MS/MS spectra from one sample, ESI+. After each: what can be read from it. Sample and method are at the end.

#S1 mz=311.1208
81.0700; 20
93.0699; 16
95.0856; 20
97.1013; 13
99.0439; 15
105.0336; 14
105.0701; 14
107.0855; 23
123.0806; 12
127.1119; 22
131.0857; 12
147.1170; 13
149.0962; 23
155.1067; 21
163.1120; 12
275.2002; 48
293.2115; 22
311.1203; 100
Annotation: Fragments with one fitting formula: 155.1067 C9H15O2+, 147.1170 C11H15+, 131.0857 C10H11+, 127.1119 C8H15O+, 123.0806 C8H11O+, 107.0855 C8H11+, 105.0701 C8H9+, 99.0439 C5H7O2+, 97.1013 C7H13+, 95.0856 C7H11+, 93.0699 C7H9+, 81.0700 C6H9+. Observed at 4.3 min.

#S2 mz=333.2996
57.0704; 100 "C4H9+"
58.0737; 5
69.0703; 2
71.0858; 88 "C5H11+"
72.0892; 4
85.1013; 56 "C6H13+"
86.1045; 6
89.0597; 59
90.0630; 4
91.8885; 2
105.0335; 3
106.0371; 3
107.0704; 3
133.0861; 12
149.0599; 52
150.0632; 51
151.0966; 39 "C6H15O4+"
152.0999; 2
Annotation: [M+H]+ of C19H40O4; a weak lead is 2-[2-(2-tridecoxyethoxy)ethoxy]ethanol, CCCCCCCCCCCCCOCCOCCOCCO or something close to it. Estimated probability 0.63. Observed at 6.0 min.
Candidates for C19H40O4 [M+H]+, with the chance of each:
  2-[2-(2-tridecoxyethoxy)ethoxy]ethanol, CCCCCCCCCCCCCOCCOCCOCCO (63%)
  2-[2-[2-(11-methyldodecoxy)ethoxy]ethoxy]ethanol, CC(C)CCCCCCCCCCOCCOCCOCCO (4%)
  none of these (33%)

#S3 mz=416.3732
57.0703; 9 "C4H9+"
71.0858; 6 "C5H11+"
74.0967; 89 "C4H12N+"
75.1001; 5
81.0700; 7 "C6H9+"
95.0855; 5 "C7H11+"
97.1012; 5 "C7H13+"
105.0336; 39 "C7H5O+"
109.1014; 5 "C8H13+"
119.0858; 6 "C9H11+"
149.0598; 9
163.0753; 62
221.0808; 7
283.2632; 82 "C18H35O2+"
284.2662; 18
297.2787; 100 "C19H37O2+"
298.2819; 21
416.3730; 31 "C24H50NO4+ precursor"
Annotation: Tentative composition C24H50NO4+. Likely class: Fatty Acyls. Estimated probability 0.87. Observed at 5.5 min.
Candidates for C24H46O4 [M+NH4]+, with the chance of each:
  Dilauroyl peroxide, CCCCCCCCCCCC(=O)OOC(=O)CCCCCCCCCCC (30%)
  none of these (70%)

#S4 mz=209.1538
71.0494; 42 "C4H7O+"
80.9480; 30
85.0648; 29 "C5H9O+"
93.0699; 41 "C7H9+"
95.0856; 32 "C7H11+"
99.0441; 75 "C5H7O2+"
105.0336; 45 "C7H5O+"
105.0699; 25 "C8H9+"
107.0856; 35 "C8H11+"
109.0649; 26 "C7H9O+"
109.1013; 31 "C8H13+"
119.0858; 33 "C9H11+ (loss of C4H10O2)"
123.0806; 91 "C8H11O+ (loss of C5H10O)"
133.1014; 68 "C10H13+ (loss of C3H8O2)"
135.0807; 25 "C9H11O+ (loss of C4H10O)"
149.0598; 100
151.1118; 54 "C10H15O+ (loss of C3H6O)"
153.0909; 27 "C9H13O2+ (loss of C4H8)"
Annotation: C13H21O2+; most likely C13H20O2 as [M+H]+. No structure assigned. Estimated probability 0.77. Observed at 3.9 min.
Candidates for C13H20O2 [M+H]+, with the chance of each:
  CC(=O)C=CC12OC1(C)CCCC2(C)C (12%)
  3,5,5-trimethyl-4-(3-oxobutyl)cyclohex-2-en-1-one, CC(=O)CCC1C(C)=CC(=O)CC1(C)C (9%)
  none of these (79%)

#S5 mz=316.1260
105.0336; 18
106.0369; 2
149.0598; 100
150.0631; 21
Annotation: Tentatively Diethylene glycol dibenzoate, O=C(OCCOCCOC(=O)c1ccccc1)c1ccccc1 (C18H18O5, [M+H]+). The selected precursor is its M+1 isotope peak. Estimated probability 0.61. Observed at 5.2 min.

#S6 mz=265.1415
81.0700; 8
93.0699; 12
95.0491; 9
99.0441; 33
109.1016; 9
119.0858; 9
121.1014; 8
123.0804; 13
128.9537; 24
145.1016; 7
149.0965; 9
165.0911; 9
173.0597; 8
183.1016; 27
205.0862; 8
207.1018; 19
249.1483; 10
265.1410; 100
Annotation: Fragments with one fitting formula: 123.0804 C8H11O+, 121.1014 C9H13+, 109.1016 C8H13+, 99.0441 C5H7O2+, 95.0491 C6H7O+, 93.0699 C7H9+, 81.0700 C6H9+. Observed at 3.6 min.

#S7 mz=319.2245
55.0548; 6 "C4H7+"
60.0448; 33
67.0546; 10 "C5H7+"
71.0495; 6 "C4H7O+"
81.0701; 19 "C6H9+"
83.0857; 12 "C6H11+"
90.9766; 8
95.0855; 16 "C7H11+"
99.0805; 6 "C6H11O+"
104.9887; 5
109.1014; 15 "C8H13+"
123.1170; 14 "C9H15+"
125.0963; 9 "C8H13O+"
127.0754; 6 "C7H11O2+"
143.1067; 8 "C8H15O2+"
163.1481; 5 "C12H19+"
300.2908; 7
319.2243; 100 "C18H32NaO3+ precursor"
Annotation: The ion is C18H32NaO3+. This ion alone may not settle the call. Estimated probability 0.95. Observed at 4.6 min.

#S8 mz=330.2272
67.0545; 13 "C5H7+"
80.9480; 13
81.0701; 14 "C6H9+"
85.0648; 12 "C5H9O+"
90.9767; 11
95.0856; 18 "C7H11+"
99.0440; 12 "C5H7O2+"
99.0805; 17 "C6H11O+"
109.1013; 17 "C8H13+"
121.1013; 14 "C9H13+"
123.0805; 12 "C8H11O+"
125.0962; 14 "C8H13O+"
149.0598; 100 "C9H9O2+"
153.0912; 16 "C9H13O2+"
195.1382; 13 "C12H19O2+"
277.1799; 25 "C17H25O3+ (loss of 2 H2O + NH3)"
277.2162; 12
295.1905; 17 "C17H27O4+ (loss of H2O + NH3)"
Annotation: Tentative composition C17H32NO5+. Estimated probability 0.60. Observed at 4.2 min.

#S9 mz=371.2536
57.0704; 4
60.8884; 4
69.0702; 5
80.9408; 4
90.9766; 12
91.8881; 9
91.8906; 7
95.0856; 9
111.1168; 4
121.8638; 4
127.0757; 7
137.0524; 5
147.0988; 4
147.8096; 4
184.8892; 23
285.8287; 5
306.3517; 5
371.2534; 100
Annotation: Fragments with one fitting formula: 127.0757 C7H11O2+, 111.1168 C8H15+, 95.0856 C7H11+, 69.0702 C5H9+, 57.0704 C4H9+. Observed at 7.0 min.

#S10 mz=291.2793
85.0648; 6
90.9767; 7
107.0855; 9 "C8H11+"
119.0858; 6 "C9H11+"
121.1014; 7 "C9H13+"
147.1172; 6 "C11H15+"
150.1277; 9 "C10H16N+"
164.1435; 26 "C11H18N+"
176.1437; 11 "C12H18N+"
178.1594; 15 "C12H20N+"
190.1593; 14 "C13H20N+"
222.2215; 9 "C15H28N+ (loss of C4H7N)"
234.2216; 52 "C16H28N+ (loss of C3H7N)"
235.2252; 10
260.2372; 100 "C18H30N+ (loss of CH5N)"
261.2408; 23
275.2007; 10
291.2795; 16 "C19H35N2+ precursor"
Annotation: C19H35N2+; most likely C19H34N2 as [M+H]+. No structure assigned. Estimated probability 0.84. Observed at 4.5 min.

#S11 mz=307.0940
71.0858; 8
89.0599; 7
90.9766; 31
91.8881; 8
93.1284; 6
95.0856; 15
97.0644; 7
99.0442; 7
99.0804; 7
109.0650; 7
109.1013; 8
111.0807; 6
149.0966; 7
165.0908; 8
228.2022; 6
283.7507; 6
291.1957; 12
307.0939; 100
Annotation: Tentative composition C17H16NaO4+. Observed at 4.7 min.

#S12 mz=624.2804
105.0336; 32 "C7H5O+"
106.0369; 2
163.0753; 100 "C10H11O2+"
164.0788; 11
Annotation: C34H42NO10+; most likely C34H38O10 as [M+NH4]+. No structure assigned. This scan alone may not settle the call. Estimated probability 0.91. Observed at 6.3 min.

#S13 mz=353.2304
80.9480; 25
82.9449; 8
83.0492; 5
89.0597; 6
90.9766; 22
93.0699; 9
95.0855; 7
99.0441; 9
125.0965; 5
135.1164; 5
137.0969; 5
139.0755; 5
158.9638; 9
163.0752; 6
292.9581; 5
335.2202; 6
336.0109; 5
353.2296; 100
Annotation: Losses from the precursor: H2O to 335.2202. Fragments with one fitting formula: 139.0755 C8H11O2+, 125.0965 C8H13O+, 99.0441 C5H7O2+, 95.0855 C7H11+, 93.0699 C7H9+, 89.0597 C4H9O2+, 83.0492 C5H7O+. Observed at 4.2 min.

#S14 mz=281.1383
69.0702; 11 "C5H9+"
81.0700; 7 "C6H9+"
82.9450; 12
83.0857; 14 "C6H11+"
90.9767; 7
97.1013; 16 "C7H13+"
101.0598; 67 "C5H9O2+"
105.0336; 98 "C7H5O+"
106.0369; 10
115.0756; 12 "C6H11O2+"
149.0598; 9 "C9H9O2+"
163.0753; 100 "C10H11O2+"
164.0792; 14
216.9502; 10
225.1030; 7
235.1328; 9 "C14H19O3+ (loss of CH2O2)"
239.1176; 10
240.2688; 11
Annotation: C15H21O5+; most likely C15H20O5 as [M+H]+. No structure assigned. Likely class: Benzene and substituted derivatives. Estimated probability 0.89. Observed at 4.7 min.

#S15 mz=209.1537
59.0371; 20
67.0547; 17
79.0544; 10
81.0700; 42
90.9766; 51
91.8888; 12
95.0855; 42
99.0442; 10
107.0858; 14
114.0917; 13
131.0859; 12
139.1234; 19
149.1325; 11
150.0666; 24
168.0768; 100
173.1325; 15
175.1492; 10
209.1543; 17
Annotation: Tentative composition C13H21O2+. Observed at 6.9 min.

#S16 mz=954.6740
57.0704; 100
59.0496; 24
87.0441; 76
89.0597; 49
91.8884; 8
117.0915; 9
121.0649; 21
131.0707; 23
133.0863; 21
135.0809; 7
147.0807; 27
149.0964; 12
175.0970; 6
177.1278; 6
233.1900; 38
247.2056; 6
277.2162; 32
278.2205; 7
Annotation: Fragments with one fitting formula: 149.0964 C10H13O+, 135.0809 C9H11O+, 133.0863 C6H13O3+, 131.0707 C6H11O3+, 121.0649 C8H9O+, 117.0915 C6H13O2+, 89.0597 C4H9O2+, 87.0441 C4H7O2+, 59.0496 C3H7O+, 57.0704 C4H9+. Observed at 6.2 min.

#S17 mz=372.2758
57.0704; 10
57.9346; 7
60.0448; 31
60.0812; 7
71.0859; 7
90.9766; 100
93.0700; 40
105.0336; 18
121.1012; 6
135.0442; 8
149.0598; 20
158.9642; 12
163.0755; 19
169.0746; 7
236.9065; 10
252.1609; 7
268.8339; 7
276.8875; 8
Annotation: Fragments with one fitting formula: 121.1012 C9H13+, 93.0700 C7H9+, 71.0859 C5H11+, 60.0812 C3H10N+, 60.0448 C2H6NO+, 57.0704 C4H9+. Observed at 5.1 min.

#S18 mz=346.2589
80.9480; 44
81.0700; 21 "C6H9+"
90.9766; 20
95.0856; 23 "C7H11+"
97.1012; 19 "C7H13+"
99.0803; 17 "C6H11O+"
105.0336; 39 "C7H5O+"
109.1014; 23 "C8H13+"
139.1121; 17 "C9H15O+"
149.0597; 39 "C9H9O2+"
155.1067; 22 "C9H15O2+"
165.0546; 39 "C9H9O3+"
165.0913; 16 "C10H13O2+"
265.2162; 26 "C17H29O2+ (loss of CH7NO3)"
275.2003; 18 "C18H27O2+ (loss of H9NO3)"
293.2111; 100 "C18H29O3+ (loss of 2 H2O + NH3)"
294.2144; 19
311.2218; 48 "C18H31O4+ (loss of H2O + NH3)"
Annotation: Tentative composition C18H36NO5+. Estimated probability 0.81. Observed at 4.5 min.
Candidates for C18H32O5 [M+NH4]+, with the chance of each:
  CCCCCC1CCCCCC(O)CC(O)C(O)C=CC(=O)O1 (18%)
  none of these (82%)

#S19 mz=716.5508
57.0703; 44 "C4H9+"
69.0702; 4
71.0858; 37 "C5H11+"
73.0651; 6 "C4H9O+"
83.0857; 6 "C6H11+"
85.1013; 26 "C6H13+"
87.0443; 11 "C4H7O2+"
89.0597; 100 "C4H9O2+"
90.0633; 4
117.0912; 5 "C6H13O2+"
133.0862; 53 "C6H13O3+"
177.1127; 9 "C8H17O4+"
182.0885; 3
269.8900; 3
293.7326; 3
336.9510; 3
547.0674; 3
612.3571; 4
Annotation: [M+NH4]+ of C36H74O12; a weak lead is CCCCCCCCCCCCCCOCCOCCOCCOCCOCCOCCOCCOCCOCCOCCOCCO or something close to it. Likely class: Organooxygen compounds. Estimated probability 0.57. Observed at 6.1 min.
Candidates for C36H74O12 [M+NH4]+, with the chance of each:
  CCCCCCCCCCCCCCOCCOCCOCCOCCOCCOCCOCCOCCOCCOCCOCCO (57%)
  none of these (43%)

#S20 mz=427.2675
59.0496; 8 "C3H7O+"
71.0494; 10 "C4H7O+"
74.0967; 8
79.0544; 7 "C6H7+"
89.0600; 9 "C4H9O2+"
93.0699; 7 "C7H9+"
95.0491; 9 "C6H7O+"
95.0855; 9 "C7H11+"
97.0650; 8 "C6H9O+"
99.0441; 14 "C5H7O2+"
107.0857; 11 "C8H11+"
119.0860; 8 "C9H11+"
127.0757; 14 "C7H11O2+"
135.0807; 7 "C9H11O+"
165.0911; 9 "C10H13O2+"
167.1073; 8 "C10H15O2+"
183.1022; 8 "C10H15O3+"
427.2664; 100 "C21H40NaO7+ precursor"
Annotation: Tentative composition C21H40NaO7+. This ion alone may not settle the call. Estimated probability 0.55. Observed at 3.6 min.

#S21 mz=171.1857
55.0547; 2
72.0446; 4
72.0810; 7 "C4H10N+ (loss of C6H13N)"
81.0700; 27 "C6H9+ (loss of C4H14N2)"
86.0964; 3
88.9527; 4
89.0709; 7
95.0855; 9
100.1121; 100 "C6H14N+ (loss of C4H9N)"
101.1155; 6
113.1073; 4 "C6H13N2+ (loss of C4H10)"
128.1436; 6 "C8H18N+ (loss of C2H5N)"
137.1328; 3
142.1466; 20
154.1591; 8 "C10H20N+ (loss of NH3)"
171.1855; 7 "C10H23N2+ precursor"
Annotation: C10H23N2+; most likely C10H22N2 as [M+H]+. No structure assigned. Estimated probability 0.86. Observed at 4.6 min.

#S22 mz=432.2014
69.0337; 11 "C4H5O+"
81.0699; 13 "C6H9+"
89.0598; 12 "C4H9O2+"
90.9767; 20
91.8900; 9
95.0855; 14 "C7H11+"
107.0856; 23 "C8H11+"
109.1013; 10 "C8H13+"
119.0857; 100 "C9H11+"
120.0891; 10
135.0806; 47 "C9H11O+"
135.1171; 10 "C10H15+"
147.1170; 12 "C11H15+"
149.0601; 9 "C9H9O2+"
163.0754; 28 "C10H11O2+"
217.1951; 15 "C16H25+"
227.1280; 9 "C12H19O4+"
237.2224; 9
Annotation: Tentative composition C23H30NO7+. Estimated probability 0.60. Observed at 5.3 min.

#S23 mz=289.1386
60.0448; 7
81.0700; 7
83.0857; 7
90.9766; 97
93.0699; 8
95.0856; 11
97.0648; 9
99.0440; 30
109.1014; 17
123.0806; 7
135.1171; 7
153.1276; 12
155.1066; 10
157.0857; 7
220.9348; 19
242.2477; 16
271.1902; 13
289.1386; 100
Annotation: Fragments with one fitting formula: 157.0857 C8H13O3+, 155.1066 C9H15O2+, 135.1171 C10H15+, 123.0806 C8H11O+, 109.1014 C8H13+, 99.0440 C5H7O2+, 97.0648 C6H9O+, 95.0856 C7H11+, 93.0699 C7H9+, 83.0857 C6H11+, 81.0700 C6H9+, 60.0448 C2H6NO+. Observed at 4.3 min.

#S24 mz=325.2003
71.0494; 17 "C4H7O+"
71.0859; 4
80.9480; 5
83.0492; 6 "C5H7O+"
93.0699; 5 "C7H9+"
95.0856; 5 "C7H11+"
97.0649; 4 "C6H9O+"
99.0441; 100 "C5H7O2+"
100.0474; 4
105.0701; 4 "C8H9+"
107.0855; 6 "C8H11+"
109.0649; 5 "C7H9O+"
135.0808; 5 "C9H11O+"
147.1171; 8 "C11H15+"
149.0957; 4 "C10H13O+"
161.0959; 4 "C11H13O+"
289.1389; 4
325.1992; 12 "C18H29O5+ precursor"
Annotation: Tentative composition C18H29O5+. This ion alone may not settle the call. Estimated probability 0.53. Observed at 4.3 min.

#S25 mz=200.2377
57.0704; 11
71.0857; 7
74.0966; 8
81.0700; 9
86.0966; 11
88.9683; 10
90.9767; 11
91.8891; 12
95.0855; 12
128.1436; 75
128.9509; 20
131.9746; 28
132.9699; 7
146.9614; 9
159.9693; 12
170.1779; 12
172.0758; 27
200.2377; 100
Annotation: The ion is C13H30N+. Observed at 4.4 min.

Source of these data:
Species: Homo sapiens
Mass spectrometer: Q Exactive
Preparation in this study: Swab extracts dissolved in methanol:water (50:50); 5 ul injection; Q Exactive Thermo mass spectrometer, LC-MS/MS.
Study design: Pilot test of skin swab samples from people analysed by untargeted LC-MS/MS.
Run details: material: skin swab; extract: methanol:water (50:50); method: Q Exactive, LC-MS/MS
Data set: CMI Loreal pilot swab samples test
